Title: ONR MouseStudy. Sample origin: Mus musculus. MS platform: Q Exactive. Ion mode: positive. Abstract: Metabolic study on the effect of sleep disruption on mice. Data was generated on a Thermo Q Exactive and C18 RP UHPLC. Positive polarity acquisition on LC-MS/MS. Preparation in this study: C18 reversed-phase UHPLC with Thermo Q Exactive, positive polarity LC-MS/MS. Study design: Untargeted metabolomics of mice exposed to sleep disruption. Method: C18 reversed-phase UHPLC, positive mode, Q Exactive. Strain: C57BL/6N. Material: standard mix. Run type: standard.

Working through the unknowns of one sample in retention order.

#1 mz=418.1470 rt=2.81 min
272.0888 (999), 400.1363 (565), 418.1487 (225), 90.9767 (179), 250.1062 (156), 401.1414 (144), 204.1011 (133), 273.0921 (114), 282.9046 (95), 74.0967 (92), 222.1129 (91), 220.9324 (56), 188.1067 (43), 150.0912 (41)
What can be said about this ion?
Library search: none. No confident formula. Mass differences fit H2O to 400.1363, C6H10O4 to 272.0888. Small ions: 74.0967 C4H12N+.

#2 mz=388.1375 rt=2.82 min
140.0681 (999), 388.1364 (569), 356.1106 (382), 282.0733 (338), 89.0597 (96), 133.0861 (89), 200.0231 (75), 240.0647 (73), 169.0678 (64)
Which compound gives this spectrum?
Best ion formula, uncertain: C18H23NNaO7+. Another ion of the same compound would help confirm this.
Peaks:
  388.1364: C18H23NNaO7+ (precursor)
  356.1106: C17H19NNaO6+
  282.0733: C14H13NNaO4+
  140.0681: C5H11NNaO2+
  133.0861: C6H13O3+
  89.0597: C4H9O2+

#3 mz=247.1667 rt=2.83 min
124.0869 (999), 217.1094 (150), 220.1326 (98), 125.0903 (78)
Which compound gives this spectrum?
Composition C12H19N6+; not identified further. This scan alone may not settle the call.
Peaks:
  124.0869: C6H10N3+

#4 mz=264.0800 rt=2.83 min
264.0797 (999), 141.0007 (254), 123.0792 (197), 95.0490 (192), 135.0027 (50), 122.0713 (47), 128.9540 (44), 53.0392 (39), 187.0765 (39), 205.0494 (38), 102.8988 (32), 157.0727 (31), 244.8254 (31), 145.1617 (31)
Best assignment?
Tentatively N-(4,6-dimethylpyrimidin-2-yl)benzenesulfonamide, Cc1cc(C)nc(NS(=O)(=O)c2ccccc2)n1 (C12H13N3O2S, [M+H]+).
Chance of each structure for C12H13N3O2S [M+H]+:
  N-(4,6-dimethylpyrimidin-2-yl)benzenesulfonamide, Cc1cc(C)nc(NS(=O)(=O)c2ccccc2)n1: 0.70
  not listed: 0.30
Peaks:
  264.0797: C12H14N3O2S+ (precursor)
  141.0007: C6H5O2S+
  123.0792: C6H9N3+•
  122.0713: C6H8N3+
  95.0490: C6H7O+
  53.0392: C4H5+

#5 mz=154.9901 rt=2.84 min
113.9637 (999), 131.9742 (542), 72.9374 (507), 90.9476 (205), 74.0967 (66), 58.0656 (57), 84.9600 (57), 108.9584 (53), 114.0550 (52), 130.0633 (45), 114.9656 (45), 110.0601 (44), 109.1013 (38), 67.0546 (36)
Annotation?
Likely inorganic or metal-containing ion.

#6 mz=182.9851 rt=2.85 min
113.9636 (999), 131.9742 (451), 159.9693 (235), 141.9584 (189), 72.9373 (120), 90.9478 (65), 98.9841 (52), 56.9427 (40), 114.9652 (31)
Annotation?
Likely inorganic or metal-containing ion.

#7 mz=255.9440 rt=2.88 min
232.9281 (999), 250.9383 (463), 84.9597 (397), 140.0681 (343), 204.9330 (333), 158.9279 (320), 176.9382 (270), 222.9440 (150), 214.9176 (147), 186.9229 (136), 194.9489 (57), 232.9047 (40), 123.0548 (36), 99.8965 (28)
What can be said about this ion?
Likely inorganic or metal-containing ion.

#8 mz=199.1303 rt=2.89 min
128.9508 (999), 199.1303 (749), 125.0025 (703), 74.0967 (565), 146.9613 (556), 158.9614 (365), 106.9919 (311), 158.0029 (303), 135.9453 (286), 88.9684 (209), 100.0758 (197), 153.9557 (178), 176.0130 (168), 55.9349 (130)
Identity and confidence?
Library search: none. No confident formula. Small ions: 74.0967 C4H12N+.

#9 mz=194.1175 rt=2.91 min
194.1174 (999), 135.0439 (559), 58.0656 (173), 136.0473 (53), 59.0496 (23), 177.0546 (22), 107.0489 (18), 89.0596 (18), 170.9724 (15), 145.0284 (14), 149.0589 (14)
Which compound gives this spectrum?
Tentatively (4-carboxyphenyl)methyl-trimethylazanium, C[N+](C)(C)Cc1ccc(C(=O)O)cc1 (C11H16NO2, [M]+).
Chance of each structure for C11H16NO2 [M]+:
  (4-carboxyphenyl)methyl-trimethylazanium, C[N+](C)(C)Cc1ccc(C(=O)O)cc1: 0.57
  (3-carboxyphenyl)methyl-trimethylazanium, C[N+](C)(C)Cc1cccc(C(=O)O)c1: 0.06
  not listed: 0.37
Peaks:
  194.1174: C11H16NO2+ (precursor)
  135.0439: C8H7O2+
  59.0496: C3H7O+
  58.0656: C3H8N+

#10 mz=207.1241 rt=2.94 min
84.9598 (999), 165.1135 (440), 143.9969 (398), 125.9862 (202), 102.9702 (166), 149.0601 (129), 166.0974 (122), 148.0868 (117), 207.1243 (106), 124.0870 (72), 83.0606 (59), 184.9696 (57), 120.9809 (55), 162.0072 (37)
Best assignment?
Best ion formula, uncertain: C10H15N4O+. This scan alone may not settle the call. Some main peaks are unassigned, so the spectrum may be mixed.

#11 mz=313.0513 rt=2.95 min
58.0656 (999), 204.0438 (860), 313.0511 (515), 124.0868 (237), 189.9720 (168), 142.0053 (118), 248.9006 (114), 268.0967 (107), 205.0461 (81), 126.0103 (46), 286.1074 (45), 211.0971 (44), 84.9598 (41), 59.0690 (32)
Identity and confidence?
Ion C12H14ClN4O2S+, likely [M+H]+ of C12H13ClN4O2S; structure open. This scan alone may not settle the call.
Chance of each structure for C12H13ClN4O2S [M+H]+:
  Cc1cc(C)nc(NS(=O)(=O)c2ccc(N)c(Cl)c2)n1: 0.43
  Cc1cc(C)nc(NS(=O)(=O)c2ccc(N)cc2Cl)n1: 0.13
  Cc1cc(C)nc(NS(=O)(=O)c2ccc(NCl)cc2)n1: 0.03
  not listed: 0.41
Peaks:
  313.0511: C12H14ClN4O2S+ (precursor)
  211.0971: C12H11N4+
  204.0438: C11H9ClN2+•
  189.9720: C6H5ClNO2S+
  142.0053: C6H5ClNO+
  126.0103: C6H5ClN+
  124.0868: C6H10N3+
  58.0656: C3H8N+

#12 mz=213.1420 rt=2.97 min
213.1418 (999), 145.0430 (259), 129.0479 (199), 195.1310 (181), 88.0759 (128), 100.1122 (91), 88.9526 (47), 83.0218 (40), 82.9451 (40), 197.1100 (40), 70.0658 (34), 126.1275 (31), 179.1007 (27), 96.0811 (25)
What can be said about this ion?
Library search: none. No confident formula. Mass differences fit H2O to 195.1310. Small ions: 126.1275 C8H16N+, 100.1122 C6H14N+, 96.0811 C6H10N+, 70.0658 C4H8N+.

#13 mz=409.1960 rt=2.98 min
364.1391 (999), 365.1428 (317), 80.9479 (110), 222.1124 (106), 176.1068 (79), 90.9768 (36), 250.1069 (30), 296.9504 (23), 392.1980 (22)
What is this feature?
Best ion formula, uncertain: C20H29N2O7+. Another ion of the same compound would help confirm this.
Peaks:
  364.1391: C18H22NO7+
  222.1124: C12H16NO3+
  176.1068: C11H14NO+

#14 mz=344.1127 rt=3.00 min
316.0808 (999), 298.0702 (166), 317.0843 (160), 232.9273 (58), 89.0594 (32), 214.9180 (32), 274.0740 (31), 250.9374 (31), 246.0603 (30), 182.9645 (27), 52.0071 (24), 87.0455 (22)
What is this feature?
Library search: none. Tentative formulas, best first: C18H18NO6+ (47% of fragment height). The first would be C18H17NO6 as [M+H]+. Assuming C18H18NO6+: assigned ions: 316.0808 C16H14NO6+, 298.0702 C16H12NO5+. Mass differences fit C2H4 to 316.0808, C2H6O to 298.0702.

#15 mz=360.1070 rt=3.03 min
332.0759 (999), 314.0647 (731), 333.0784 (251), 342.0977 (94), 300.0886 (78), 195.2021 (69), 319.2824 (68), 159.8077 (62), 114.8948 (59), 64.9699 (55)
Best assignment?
Ion C18H18NO7+, likely [M+H]+ of C18H17NO7; structure open.
Peaks:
  342.0977: C18H16NO6+
  332.0759: C16H14NO7+
  314.0647: C16H12NO6+
